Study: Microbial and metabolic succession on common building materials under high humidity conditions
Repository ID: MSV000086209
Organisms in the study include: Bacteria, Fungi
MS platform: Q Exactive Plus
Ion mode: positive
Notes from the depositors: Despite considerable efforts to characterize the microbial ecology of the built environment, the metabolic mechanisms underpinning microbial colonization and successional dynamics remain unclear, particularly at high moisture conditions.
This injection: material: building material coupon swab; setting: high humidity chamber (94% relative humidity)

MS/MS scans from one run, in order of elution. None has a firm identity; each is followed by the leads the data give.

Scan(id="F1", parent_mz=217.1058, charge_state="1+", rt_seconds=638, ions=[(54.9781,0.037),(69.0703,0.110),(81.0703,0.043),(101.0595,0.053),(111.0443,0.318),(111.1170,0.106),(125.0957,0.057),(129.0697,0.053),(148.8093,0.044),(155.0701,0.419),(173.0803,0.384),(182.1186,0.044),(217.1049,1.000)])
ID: Low-mass fragments fit 155.0701 C8H11O3+, 111.0443 C6H7O2+, 69.0703 C5H9+. Tentative formulas, best first: C10H17O5+, score 0.69. Top candidate: [M+H]+ of C10H16O5. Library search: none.

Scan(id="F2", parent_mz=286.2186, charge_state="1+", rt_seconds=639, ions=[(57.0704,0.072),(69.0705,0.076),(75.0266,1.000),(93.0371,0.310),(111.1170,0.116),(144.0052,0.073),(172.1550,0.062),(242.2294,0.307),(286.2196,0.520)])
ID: Neutral losses: CO2 to 242.2294. Low-mass fragments fit 111.1170 C8H15+, 69.0705 C5H9+, 57.0704 C4H9+. Formula: undetermined. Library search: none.

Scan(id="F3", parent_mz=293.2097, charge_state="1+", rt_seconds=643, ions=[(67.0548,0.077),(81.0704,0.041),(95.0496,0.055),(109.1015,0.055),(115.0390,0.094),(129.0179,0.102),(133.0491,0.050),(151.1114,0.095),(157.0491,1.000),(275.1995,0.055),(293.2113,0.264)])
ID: Best ion formula, uncertain: C18H29O3+. This spectrum alone may not be enough to confirm it. Much of the strong signal is not assigned to this ion.

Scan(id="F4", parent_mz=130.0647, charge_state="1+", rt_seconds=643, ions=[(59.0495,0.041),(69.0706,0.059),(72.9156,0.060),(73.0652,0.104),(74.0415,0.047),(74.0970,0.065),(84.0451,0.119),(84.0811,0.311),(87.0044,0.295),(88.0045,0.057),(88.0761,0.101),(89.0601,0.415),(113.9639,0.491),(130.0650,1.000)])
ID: Best ion formula, uncertain: C9H8N+. Possibly formed in the source. Much of the strong signal is not assigned to this ion.

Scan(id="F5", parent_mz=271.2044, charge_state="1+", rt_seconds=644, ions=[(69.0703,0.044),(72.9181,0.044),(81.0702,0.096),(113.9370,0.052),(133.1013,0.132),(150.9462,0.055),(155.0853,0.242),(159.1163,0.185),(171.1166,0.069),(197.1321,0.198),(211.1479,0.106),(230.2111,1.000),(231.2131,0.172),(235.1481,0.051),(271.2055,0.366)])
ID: Main product ions: 197.1321 C15H17+, 159.1163 C12H15+, 155.0853 C12H11+, 133.1013 C10H13+. The ion is C19H27O+.

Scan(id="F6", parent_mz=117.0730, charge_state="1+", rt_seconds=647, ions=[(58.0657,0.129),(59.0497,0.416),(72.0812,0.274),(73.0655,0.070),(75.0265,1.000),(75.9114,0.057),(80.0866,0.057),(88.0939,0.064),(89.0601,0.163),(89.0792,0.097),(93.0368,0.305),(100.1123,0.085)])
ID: Neutral losses: C3H6 to 75.0265. Formula: undetermined. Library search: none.

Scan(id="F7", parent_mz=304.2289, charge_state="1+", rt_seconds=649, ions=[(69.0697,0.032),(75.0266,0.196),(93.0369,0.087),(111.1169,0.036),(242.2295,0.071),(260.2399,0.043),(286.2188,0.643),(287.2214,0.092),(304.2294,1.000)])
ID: Neutral losses: H2O to 286.2188. Low-mass fragments fit 111.1169 C8H15+, 69.0697 C5H9+. Tentative formulas, best first: C16H34NO2S+, score 0.35. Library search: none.

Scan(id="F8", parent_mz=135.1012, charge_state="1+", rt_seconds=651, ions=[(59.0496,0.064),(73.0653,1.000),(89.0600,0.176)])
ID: Neutral losses: C2H6O to 89.0600. Likely 2-(2-Ethoxyethoxy)ethanol, CCOCCOCCO (C6H14O3, [M+H]+). Likely class: Organooxygen compounds. (p = 0.80).
Ranked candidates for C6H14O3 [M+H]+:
- 2-(2-Ethoxyethoxy)ethanol, CCOCCOCCO 80%
- not listed 20%

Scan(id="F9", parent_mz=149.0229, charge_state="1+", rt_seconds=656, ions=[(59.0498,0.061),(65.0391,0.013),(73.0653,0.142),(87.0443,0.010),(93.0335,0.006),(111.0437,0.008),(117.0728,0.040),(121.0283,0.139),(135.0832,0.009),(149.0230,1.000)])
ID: Neutral losses: CO to 121.0283. Main product ions: 121.0283 C7H5O2+, 93.0335 C6H5O+, 65.0391 C5H5+. The ion is C8H5O3+.

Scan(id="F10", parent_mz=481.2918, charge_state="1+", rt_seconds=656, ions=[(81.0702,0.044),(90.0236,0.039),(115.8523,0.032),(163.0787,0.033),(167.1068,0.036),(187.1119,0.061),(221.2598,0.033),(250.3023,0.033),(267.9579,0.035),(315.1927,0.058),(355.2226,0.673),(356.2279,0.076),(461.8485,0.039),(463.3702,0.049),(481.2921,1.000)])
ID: Ion C28H42NaO5+, likely [M+Na]+ of C28H42O5; structure open. Likely class: Prenol lipids. This scan alone may not settle the call. (p = 0.75).
Ranked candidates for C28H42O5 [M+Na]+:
- Chaxine B, CC(C)C(C)C=CC(C)C1CCC2C(=CC(=O)OC3(C)CCC(O)CC3=O)C(=O)CCC21C 29%
- CC(C)C(C)C=CC(C)C1CCC2C(=CC(=O)OC3CCC(C)(O)C(=O)C3)C(=O)CCC21C 4%
- not listed 67%

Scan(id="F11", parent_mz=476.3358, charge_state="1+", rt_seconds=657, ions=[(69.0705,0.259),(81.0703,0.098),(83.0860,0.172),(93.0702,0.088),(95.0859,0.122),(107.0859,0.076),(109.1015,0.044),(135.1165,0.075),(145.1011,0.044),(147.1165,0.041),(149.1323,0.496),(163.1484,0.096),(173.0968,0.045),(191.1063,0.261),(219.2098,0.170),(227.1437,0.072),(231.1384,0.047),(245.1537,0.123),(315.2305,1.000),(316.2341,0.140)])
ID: Best ion formula, uncertain: C28H46NO5+. Likely class: Prenol lipids. (p = 0.89)

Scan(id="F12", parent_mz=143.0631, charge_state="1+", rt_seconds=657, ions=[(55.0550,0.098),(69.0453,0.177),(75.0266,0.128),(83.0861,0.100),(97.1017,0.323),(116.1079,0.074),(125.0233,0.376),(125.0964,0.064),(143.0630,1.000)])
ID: The ion is C6H11N2S+. This scan alone may not settle the call.

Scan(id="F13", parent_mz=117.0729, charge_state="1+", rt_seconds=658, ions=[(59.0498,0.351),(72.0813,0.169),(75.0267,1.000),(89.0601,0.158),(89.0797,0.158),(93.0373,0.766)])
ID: Neutral losses: C3H6 to 75.0267. Formula: undetermined. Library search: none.

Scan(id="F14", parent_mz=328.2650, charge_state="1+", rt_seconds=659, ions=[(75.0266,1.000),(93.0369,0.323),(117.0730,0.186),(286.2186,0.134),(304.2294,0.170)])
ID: Neutral losses: C3H6 to 286.2186. Tentative formulas, best first: C19H38NOS+, score 0.19. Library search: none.

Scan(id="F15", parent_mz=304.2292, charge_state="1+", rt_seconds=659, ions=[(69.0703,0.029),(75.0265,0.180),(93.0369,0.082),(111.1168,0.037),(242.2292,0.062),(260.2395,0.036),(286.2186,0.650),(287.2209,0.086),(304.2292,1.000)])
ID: Neutral losses: H2O to 286.2186. Low-mass fragments fit 111.1168 C8H15+. Tentative formulas, best first: C16H34NO2S+, score 0.55. Top candidate: [M+H]+ of C16H33NO2S. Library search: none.
